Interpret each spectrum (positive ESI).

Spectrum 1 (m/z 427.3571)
strong (>30%): 165.0912 [C10H13O2+]
medium (5-30%): 57.0704 [C4H9+] 69.0702 [C5H9+] 81.0701 [C6H9+] 83.0856 [C6H11+] 95.0855 [C7H11+] 149.0962 [C10H13O+] 163.1119 [C11H15O+] 166.0944 191.1069 [C12H15O2+] 205.1226 [C13H17O2+]
weak (<5%): 90.9766 97.1012 [C7H13+] 177.0912 [C11H13O2+] 203.1070 [C13H15O2+] 427.3572 [precursor]
Interpretation: Likely formula C29H46O2 ([M+H]+, ion C29H47O2+). (p = 0.84). tR 6.8 min.
Candidates for C29H46O2 [M+H]+, with the chance of each: CC(C)=CCCC(C)=CCCC(C)CCCC1(C)CCc2c(C)c(O)c(C)c(C)c2O1 (0.49) | not listed (0.51)

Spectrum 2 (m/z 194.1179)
strong (>30%): 89.0598 135.0443 [C8H7O2+ (loss of C3H9N)] 135.1171 [C10H15+ (loss of CHNO2)] 194.1180 [precursor]
medium (5-30%): 58.0656 [C3H8N+ (loss of C8H8O2)] 60.0448 [C2H6NO+ (loss of C9H10O)] 93.0699 [C7H9+ (loss of C4H7NO2)] 107.0855 [C8H11+ (loss of C3H5NO2)] 113.9640 131.9744 133.0863 136.1204 149.0601 [C9H9O2+ (loss of C2H7N)] 151.0977
weak (<5%): 109.0762 154.1231 155.0748 181.0502
Interpretation: Tentative composition C11H16NO2+. (p = 0.80). tR 6.8 min.
Candidates, with the chance of each: (3-carboxyphenyl)methyl-trimethylazanium, C[N+](C)(C)Cc1cccc(C(=O)O)c1 as [M]+ (0.30) | (4-carboxyphenyl)methyl-trimethylazanium, C[N+](C)(C)Cc1ccc(C(=O)O)cc1 as [M]+ (0.17) | 1,3-Benzodioxolylbutanamine, CCC(N)Cc1ccc2c(c1)OCO2 as [M+H]+ (0.07) | not listed (0.46)

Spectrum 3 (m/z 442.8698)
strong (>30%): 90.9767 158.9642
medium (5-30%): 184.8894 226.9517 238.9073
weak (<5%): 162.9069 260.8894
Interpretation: Likely inorganic or metal-containing ion. (p = 0.80). tR 6.8 min.

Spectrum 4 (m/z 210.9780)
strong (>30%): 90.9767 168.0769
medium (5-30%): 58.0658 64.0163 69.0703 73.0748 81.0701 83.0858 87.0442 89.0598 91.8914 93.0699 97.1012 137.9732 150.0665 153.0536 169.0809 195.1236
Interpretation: Not annotated. tR 6.9 min.

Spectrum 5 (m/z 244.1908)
strong (>30%): 81.0701 [C6H9+ (loss of C7H17NO3)] 83.0857 [C6H11+ (loss of C7H15NO3)] 97.1013 [C7H13+ (loss of C6H13NO3)] 107.0857 [C8H11+ (loss of C5H15NO3)] 107.9671 121.1014 [C9H13+ (loss of C4H13NO3)] 162.9071 163.1483 [C12H19+ (loss of CH7NO3)] 181.1591 [C12H21O+ (loss of CH5NO2)] 226.1803 [C13H24NO2+ (loss of H2O)]
medium (5-30%): 55.0547 [C4H7+ (loss of C9H19NO3)] 67.0546 [C5H7+ (loss of C8H19NO3)] 69.0702 [C5H9+ (loss of C8H17NO3)] 93.0700 [C7H9+ (loss of C6H17NO3)] 95.0856 [C7H11+ (loss of C6H15NO3)] 111.0808 [C7H11O+ (loss of C6H15NO2)] 198.1858 [C12H24NO+ (loss of CH2O2)] 244.1906 [precursor]
Interpretation: Likely formula C13H25NO3 ([M+H]+, ion C13H26NO3+). (p = 0.81). tR 6.9 min.

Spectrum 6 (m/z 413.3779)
strong (>30%): 90.9767 119.0858 [C9H11+] 149.0965 [C10H13O+]
medium (5-30%): 69.0704 [C5H9+] 95.0858 [C7H11+] 150.0997 158.9646 184.8897 226.9520 248.8737 337.7632
weak (<5%): 76.9157 167.1885 197.7678 220.8734
Interpretation: Tentative composition C29H49O+. (p = 0.50). tR 7.0 min.
Candidates for C29H48O [M+H]+, with the chance of each: CC(C)=CCCC(C)CCCC(C)CCCC1(C)CCc2c(C)cc(C)c(C)c2O1 (in silico) (0.12) | not listed (0.88)

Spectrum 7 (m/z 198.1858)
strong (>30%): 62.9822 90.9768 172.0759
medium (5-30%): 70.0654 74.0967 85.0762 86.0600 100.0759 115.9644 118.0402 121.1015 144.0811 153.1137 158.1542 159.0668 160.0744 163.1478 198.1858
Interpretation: Composition C12H24NO+; not identified further. A better scan would help confirm this. Much of the strong signal is not assigned to this ion. tR 7.0 min.

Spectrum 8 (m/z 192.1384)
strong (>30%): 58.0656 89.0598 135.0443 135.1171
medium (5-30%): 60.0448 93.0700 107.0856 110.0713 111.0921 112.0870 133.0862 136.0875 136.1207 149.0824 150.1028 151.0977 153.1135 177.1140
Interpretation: Composition C12H18NO+; not identified further. tR 7.0 min.

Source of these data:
Source: Homo sapiens
MS platform: Q Exactive
Preparation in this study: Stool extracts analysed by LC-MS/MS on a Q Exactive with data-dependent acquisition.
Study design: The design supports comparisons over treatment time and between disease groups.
Sample: material: feces; clinical group: ulcerative colitis; time: week 14
Data set: Untargeted Metabolomics Samples UCSD
